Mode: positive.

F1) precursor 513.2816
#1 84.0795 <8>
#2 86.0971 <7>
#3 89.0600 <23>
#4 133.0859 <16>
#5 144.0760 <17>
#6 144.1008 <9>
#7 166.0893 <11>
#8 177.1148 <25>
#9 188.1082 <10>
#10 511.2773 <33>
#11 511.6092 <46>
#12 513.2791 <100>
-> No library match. No confident formula. By mass alone: 133.0859 C6H13O3+, 89.0600 C4H9O2+. tR 258 s.

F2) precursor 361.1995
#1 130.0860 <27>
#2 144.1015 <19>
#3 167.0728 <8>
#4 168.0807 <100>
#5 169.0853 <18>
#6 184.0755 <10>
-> Tentative composition C19H30NaO5+. This ion alone may not settle the call. Some main peaks are unassigned, so the spectrum may be mixed. tR 277 s.

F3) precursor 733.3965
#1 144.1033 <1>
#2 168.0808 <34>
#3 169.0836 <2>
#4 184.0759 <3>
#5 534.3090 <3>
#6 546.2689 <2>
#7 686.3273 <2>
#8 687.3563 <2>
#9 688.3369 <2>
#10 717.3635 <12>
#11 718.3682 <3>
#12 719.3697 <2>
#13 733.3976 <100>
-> Tentative composition C34H62NaO15+. This ion alone may not settle the call. tR 280 s.

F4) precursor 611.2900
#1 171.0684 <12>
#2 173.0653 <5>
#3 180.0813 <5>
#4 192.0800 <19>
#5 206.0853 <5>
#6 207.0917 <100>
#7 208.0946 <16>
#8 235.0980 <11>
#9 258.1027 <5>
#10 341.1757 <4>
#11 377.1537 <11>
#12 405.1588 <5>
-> Likely formula C35H39ClN6O2 ([M+H]+, ion C35H40ClN6O2+). tR 444 s.
Fragment ions: 171.0684 = C8H12ClN2+; 180.0813 = C13H10N+; 192.0800 = C14H10N+; 207.0917 = C14H11N2+; 235.0980 = C14H11N4+; 258.1027 = C17H12N3+; 341.1757 = C22H21N4+

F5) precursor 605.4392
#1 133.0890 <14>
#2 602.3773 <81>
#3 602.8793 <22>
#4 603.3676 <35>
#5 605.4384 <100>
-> Tentative composition C34H62NaO7+. This ion alone may not settle the call. tR 525 s.

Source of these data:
Source: Homo sapiens
MS platform: maXis
Preparation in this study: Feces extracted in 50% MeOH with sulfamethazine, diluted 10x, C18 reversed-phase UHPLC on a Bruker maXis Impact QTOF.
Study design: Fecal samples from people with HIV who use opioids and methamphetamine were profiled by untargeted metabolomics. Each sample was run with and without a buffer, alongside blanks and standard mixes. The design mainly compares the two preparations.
Run details: material: feces; treatment: no buffer; clinical group: HIV infection with opioid and methamphetamine addiction; extract: 50% methanol; method: C18 RP-UHPLC, Bruker maXis Impact
Title: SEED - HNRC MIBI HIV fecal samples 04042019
